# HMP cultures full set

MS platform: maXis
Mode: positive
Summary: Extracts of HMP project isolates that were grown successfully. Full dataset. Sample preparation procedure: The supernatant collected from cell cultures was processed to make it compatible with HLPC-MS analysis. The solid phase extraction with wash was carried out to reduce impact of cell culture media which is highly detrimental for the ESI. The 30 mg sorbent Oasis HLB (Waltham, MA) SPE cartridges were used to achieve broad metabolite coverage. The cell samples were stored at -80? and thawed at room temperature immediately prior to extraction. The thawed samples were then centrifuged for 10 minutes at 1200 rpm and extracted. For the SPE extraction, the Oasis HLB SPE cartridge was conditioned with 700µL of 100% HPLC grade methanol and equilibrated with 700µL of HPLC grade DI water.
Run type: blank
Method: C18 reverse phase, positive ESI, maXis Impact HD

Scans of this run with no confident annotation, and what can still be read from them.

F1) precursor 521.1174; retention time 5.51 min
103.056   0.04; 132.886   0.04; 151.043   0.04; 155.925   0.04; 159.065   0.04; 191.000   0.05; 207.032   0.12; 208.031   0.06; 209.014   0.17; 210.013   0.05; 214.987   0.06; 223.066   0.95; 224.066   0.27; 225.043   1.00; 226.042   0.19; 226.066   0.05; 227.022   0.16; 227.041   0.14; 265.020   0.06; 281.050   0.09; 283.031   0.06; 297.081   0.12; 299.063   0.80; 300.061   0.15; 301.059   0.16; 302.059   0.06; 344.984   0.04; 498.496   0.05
Likely siloxane background ion. Confidence 0.95.

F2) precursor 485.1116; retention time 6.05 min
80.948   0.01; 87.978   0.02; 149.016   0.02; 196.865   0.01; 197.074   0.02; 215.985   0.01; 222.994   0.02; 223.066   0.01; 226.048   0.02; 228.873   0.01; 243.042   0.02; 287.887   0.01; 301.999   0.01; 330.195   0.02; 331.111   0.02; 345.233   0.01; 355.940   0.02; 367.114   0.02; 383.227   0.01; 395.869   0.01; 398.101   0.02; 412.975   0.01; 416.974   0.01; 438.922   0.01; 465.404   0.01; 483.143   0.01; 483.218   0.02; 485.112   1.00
Best ion formula, uncertain: C23H21F3N2NaO3S+. This ion alone may not settle the call. Confidence 0.73.

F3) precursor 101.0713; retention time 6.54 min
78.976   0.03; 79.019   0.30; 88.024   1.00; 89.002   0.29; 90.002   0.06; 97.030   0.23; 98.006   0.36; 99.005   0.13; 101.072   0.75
Best ion formula, uncertain: C4H9N2O+. A better scan would help confirm this. Much of the strong signal is not assigned to this ion.

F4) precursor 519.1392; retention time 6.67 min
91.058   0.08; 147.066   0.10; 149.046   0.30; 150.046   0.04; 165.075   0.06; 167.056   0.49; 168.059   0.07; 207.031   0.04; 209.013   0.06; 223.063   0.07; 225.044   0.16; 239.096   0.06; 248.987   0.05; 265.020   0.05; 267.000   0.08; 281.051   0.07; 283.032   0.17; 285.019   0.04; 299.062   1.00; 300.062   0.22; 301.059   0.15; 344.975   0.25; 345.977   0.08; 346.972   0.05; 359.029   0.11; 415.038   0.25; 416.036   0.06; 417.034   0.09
Likely siloxane background ion. Confidence 0.95.

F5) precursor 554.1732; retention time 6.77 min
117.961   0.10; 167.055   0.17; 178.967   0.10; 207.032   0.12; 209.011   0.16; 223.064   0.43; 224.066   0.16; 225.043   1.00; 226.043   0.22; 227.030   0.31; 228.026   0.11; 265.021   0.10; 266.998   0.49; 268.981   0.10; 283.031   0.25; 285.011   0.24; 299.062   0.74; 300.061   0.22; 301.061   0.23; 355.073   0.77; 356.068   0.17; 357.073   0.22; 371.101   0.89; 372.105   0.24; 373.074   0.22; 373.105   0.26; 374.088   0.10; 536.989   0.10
Likely siloxane background ion. Confidence 0.95.

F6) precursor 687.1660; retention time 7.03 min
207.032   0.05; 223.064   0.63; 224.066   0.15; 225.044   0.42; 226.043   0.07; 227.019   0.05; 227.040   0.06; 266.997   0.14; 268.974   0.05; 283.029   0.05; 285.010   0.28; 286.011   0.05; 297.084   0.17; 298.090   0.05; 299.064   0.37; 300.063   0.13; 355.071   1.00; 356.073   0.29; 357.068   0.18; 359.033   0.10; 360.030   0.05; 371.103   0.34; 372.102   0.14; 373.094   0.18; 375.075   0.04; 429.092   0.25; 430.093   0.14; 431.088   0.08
Likely siloxane background ion. Confidence 0.95.

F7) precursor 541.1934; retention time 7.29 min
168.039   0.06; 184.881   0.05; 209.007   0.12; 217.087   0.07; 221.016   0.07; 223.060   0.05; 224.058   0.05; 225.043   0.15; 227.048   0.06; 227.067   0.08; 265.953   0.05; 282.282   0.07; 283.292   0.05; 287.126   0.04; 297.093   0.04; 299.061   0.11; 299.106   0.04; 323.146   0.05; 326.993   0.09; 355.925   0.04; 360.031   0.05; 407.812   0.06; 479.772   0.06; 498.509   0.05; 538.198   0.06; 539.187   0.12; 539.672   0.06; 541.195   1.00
Losses from the precursor: C12H20O10 to 217.087. Small ions: 168.039 C6H6N3O3+.

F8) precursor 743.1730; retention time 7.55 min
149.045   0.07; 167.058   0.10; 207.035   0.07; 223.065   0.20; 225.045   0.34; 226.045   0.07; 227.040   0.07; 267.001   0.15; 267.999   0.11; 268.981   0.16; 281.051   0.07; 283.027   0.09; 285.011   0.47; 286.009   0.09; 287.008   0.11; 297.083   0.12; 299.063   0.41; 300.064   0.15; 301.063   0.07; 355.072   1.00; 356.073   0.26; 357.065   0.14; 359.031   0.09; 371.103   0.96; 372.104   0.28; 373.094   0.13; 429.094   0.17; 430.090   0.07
Likely siloxane background ion. Confidence 0.95.

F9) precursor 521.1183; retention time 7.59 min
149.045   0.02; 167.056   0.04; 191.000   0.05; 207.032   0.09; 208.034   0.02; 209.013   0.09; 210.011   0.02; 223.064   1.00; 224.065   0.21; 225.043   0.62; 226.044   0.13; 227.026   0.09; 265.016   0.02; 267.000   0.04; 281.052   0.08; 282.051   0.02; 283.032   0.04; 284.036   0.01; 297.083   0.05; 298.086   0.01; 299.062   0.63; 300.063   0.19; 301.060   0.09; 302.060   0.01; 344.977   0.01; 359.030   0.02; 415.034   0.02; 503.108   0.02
Likely siloxane background ion. Confidence 0.95.

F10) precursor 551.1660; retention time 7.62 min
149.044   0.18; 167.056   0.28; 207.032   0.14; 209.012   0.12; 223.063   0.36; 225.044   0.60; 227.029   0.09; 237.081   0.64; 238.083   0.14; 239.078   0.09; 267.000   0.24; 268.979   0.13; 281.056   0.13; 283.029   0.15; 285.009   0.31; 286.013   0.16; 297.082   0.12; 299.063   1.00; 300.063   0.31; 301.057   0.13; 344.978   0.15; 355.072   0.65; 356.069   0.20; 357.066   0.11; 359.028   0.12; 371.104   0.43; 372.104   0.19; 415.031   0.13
Likely siloxane background ion. Confidence 0.95.

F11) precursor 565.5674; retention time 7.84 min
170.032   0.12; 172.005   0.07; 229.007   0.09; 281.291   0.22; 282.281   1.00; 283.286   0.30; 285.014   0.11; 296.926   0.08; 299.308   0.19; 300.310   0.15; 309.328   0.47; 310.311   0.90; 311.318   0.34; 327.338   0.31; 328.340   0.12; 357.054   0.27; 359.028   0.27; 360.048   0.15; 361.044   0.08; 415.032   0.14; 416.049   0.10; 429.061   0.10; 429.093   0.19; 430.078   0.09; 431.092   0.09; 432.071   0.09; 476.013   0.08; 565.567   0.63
Best ion formula, uncertain: C36H73N2O2+.

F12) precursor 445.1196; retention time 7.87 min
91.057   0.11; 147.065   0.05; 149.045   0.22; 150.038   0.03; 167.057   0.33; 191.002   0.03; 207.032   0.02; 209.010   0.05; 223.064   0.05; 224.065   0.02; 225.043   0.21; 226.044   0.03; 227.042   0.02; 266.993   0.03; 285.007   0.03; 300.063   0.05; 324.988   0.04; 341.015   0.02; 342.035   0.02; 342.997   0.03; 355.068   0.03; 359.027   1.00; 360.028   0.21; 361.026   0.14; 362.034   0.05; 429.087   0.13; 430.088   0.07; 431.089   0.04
Likely siloxane background ion. Confidence 0.95.

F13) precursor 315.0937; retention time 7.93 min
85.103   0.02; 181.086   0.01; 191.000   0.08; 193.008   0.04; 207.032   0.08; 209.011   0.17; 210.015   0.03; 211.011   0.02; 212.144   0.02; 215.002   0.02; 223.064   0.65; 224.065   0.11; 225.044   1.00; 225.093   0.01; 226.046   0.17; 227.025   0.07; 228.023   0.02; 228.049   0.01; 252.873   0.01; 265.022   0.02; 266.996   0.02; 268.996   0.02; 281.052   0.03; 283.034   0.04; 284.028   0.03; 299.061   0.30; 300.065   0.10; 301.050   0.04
Likely siloxane background ion. Confidence 0.95.

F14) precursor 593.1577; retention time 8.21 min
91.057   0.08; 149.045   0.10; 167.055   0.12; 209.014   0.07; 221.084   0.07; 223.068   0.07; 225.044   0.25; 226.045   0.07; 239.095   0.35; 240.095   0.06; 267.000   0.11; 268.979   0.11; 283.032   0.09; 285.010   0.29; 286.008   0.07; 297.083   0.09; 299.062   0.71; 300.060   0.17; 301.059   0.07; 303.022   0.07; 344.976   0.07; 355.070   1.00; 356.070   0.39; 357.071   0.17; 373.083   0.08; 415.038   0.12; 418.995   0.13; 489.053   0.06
Likely siloxane background ion. Confidence 0.95.

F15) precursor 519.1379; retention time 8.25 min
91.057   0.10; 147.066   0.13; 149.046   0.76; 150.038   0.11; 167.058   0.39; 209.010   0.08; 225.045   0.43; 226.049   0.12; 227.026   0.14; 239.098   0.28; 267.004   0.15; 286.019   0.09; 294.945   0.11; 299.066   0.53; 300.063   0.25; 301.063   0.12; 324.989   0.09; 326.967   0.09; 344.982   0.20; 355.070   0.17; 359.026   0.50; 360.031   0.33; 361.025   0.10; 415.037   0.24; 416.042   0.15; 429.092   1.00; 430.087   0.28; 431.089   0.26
Likely siloxane background ion. A better scan would help confirm this. Confidence 0.91.

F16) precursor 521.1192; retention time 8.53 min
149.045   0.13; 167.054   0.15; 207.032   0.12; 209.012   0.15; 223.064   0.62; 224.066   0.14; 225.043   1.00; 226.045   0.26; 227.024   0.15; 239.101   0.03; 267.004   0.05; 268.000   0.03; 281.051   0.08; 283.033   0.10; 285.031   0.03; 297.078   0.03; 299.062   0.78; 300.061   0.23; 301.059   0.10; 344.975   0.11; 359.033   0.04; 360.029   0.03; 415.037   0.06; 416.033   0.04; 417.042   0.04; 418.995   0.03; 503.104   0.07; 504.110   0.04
Likely siloxane background ion. Confidence 0.95.

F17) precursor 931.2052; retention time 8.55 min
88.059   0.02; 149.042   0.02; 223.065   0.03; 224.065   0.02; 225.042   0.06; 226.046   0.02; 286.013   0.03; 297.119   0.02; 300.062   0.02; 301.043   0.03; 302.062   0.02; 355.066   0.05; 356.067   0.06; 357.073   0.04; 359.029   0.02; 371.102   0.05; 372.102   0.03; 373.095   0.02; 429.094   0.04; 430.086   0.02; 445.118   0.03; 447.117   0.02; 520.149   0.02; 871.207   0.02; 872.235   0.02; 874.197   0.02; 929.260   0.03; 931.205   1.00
Likely siloxane background ion. A better scan would help confirm this. Confidence 0.93.

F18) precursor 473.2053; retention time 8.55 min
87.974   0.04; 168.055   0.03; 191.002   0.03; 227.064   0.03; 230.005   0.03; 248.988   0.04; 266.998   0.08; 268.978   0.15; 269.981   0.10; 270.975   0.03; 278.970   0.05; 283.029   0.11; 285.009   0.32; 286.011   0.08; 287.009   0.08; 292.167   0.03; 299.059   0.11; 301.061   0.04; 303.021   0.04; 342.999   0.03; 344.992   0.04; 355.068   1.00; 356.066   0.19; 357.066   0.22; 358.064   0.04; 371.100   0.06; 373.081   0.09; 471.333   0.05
Likely siloxane background ion. Confidence 0.95.

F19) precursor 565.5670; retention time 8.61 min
281.298   0.15; 282.280   0.79 <C18H36NO+>; 283.284   0.13; 284.281   0.02; 299.061   0.01; 299.307   0.25; 300.310   0.04; 301.306   0.01; 309.327   0.21 <C20H41N2+>; 310.311   1.00 <C20H40NO+>; 311.315   0.20; 312.315   0.03; 327.337   0.23 <C20H43N2O+>; 328.339   0.06; 344.979   0.02; 415.038   0.01; 418.991   0.02; 489.055   0.01; 547.547   0.02; 548.569   0.01; 565.568   0.54 <C36H73N2O2+ precursor>
Likely N-[2-(hexadecanoylamino)ethyl]octadecanamide, CCCCCCCCCCCCCCCCCC(=O)NCCNC(=O)CCCCCCCCCCCCCCC or a close isomer (C36H72N2O2, [M+H]+). Likely class: Fatty Acyls. Confidence 0.73.
Candidates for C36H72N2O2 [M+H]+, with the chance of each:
- 73% N-[2-(hexadecanoylamino)ethyl]octadecanamide, CCCCCCCCCCCCCCCCCC(=O)NCCNC(=O)CCCCCCCCCCCCCCC
- 27% none of these
